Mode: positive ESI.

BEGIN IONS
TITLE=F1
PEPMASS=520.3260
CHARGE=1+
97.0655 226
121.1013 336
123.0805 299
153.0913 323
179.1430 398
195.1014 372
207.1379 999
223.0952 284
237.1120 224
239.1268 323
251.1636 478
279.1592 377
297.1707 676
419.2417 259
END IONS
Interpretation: Likely formula C29H42O7 ([M+NH4]+, ion C29H46NO7+). Observed at 11.0 min.
Assigned peaks: 97.0655 C6H9O+; 121.1013 C9H13+; 123.0805 C8H11O+; 153.0913 C9H13O2+; 179.1430 C12H19O+; 195.1014 C11H15O3+; 207.1379 C13H19O2+; 237.1120 C13H17O4+; 279.1592 C16H23O4+; 297.1707 C16H25O5+

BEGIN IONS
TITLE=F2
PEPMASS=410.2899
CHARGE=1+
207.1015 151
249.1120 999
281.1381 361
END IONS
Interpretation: Ion formula probably C23H40NO5+. This scan alone may not settle the call. Some main peaks are unassigned, so the spectrum may be mixed. Observed at 11.0 min.

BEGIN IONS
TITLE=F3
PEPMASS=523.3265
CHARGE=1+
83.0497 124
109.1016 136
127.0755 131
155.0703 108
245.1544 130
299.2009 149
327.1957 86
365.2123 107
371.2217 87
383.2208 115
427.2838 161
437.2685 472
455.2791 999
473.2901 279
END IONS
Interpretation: Likely formula C29H46O8 ([M+H]+, ion C29H47O8+). Observed at 11.1 min.

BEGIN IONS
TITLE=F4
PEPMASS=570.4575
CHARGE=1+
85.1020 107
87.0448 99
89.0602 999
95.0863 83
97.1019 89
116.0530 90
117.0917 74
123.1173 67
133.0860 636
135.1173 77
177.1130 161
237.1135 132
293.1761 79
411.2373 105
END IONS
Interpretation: Ion formula probably C29H64NO9+. Observed at 11.1 min.
Assigned peaks: 85.1020 C6H13+; 87.0448 C4H7O2+; 89.0602 C4H9O2+; 95.0863 C7H11+; 97.1019 C7H13+; 117.0917 C6H13O2+; 123.1173 C9H15+; 133.0860 C6H13O3+; 135.1173 C10H15+; 177.1130 C8H17O4+; 237.1135 C13H17O4+; 293.1761 C17H25O4+

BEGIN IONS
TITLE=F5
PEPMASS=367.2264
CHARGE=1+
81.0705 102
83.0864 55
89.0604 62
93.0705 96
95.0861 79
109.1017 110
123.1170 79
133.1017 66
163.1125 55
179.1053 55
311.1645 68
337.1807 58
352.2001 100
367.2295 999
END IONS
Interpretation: Ion formula probably C24H31O3+. Observed at 11.1 min.
Assigned peaks: 81.0705 C6H9+; 83.0864 C6H11+; 93.0705 C7H9+; 95.0861 C7H11+; 109.1017 C8H13+; 123.1170 C9H15+; 133.1017 C10H13+; 163.1125 C11H15O+; 311.1645 C20H23O3+ loss of C4H8; 337.1807 C22H25O3+ loss of C2H6; 367.2295 precursor

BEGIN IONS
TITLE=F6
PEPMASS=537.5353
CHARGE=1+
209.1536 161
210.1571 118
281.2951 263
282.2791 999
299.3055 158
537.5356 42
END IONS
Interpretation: Likely N-[2-(hexadecanoylamino)ethyl]hexadecanamide, CCCCCCCCCCCCCCCC(=O)NCCNC(=O)CCCCCCCCCCCCCCC or a close isomer (C34H68N2O2, [M+H]+). Class: Fatty Acyls. Observed at 11.1 min.
Assigned peaks: 209.1536 C13H21O2+; 281.2951 C18H37N2+; 282.2791 C18H36NO+; 537.5356 precursor
Structure candidates for C34H68N2O2 [M+H]+, most likely first: N-[2-(hexadecanoylamino)ethyl]hexadecanamide, CCCCCCCCCCCCCCCC(=O)NCCNC(=O)CCCCCCCCCCCCCCC 0.71; 2-hexyl-N-[2-(2-hexyldecanoylamino)ethyl]decanamide, CCCCCCCCC(CCCCCC)C(=O)NCCNC(=O)C(CCCCCC)CCCCCCCC 0.04; none of these 0.25

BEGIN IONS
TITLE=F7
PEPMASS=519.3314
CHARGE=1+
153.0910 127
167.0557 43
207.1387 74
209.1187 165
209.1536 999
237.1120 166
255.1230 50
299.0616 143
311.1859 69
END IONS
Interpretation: Likely formula C30H46O7 ([M+H]+, ion C30H47O7+). This scan alone may not settle the call. Observed at 11.1 min.
Assigned peaks: 153.0910 C9H13O2+; 167.0557 C5H11O6+; 207.1387 C13H19O2+; 209.1187 C12H17O3+; 209.1536 C13H21O2+; 237.1120 C13H17O4+; 255.1230 C13H19O5+; 311.1859 C17H27O5+

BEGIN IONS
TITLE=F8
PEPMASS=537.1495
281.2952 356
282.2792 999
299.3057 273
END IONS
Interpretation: Likely siloxane background ion. This scan alone may not settle the call. Observed at 11.2 min.

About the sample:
Source given for the study: environmental samples
Mass spectrometer: Q Exactive
Preparation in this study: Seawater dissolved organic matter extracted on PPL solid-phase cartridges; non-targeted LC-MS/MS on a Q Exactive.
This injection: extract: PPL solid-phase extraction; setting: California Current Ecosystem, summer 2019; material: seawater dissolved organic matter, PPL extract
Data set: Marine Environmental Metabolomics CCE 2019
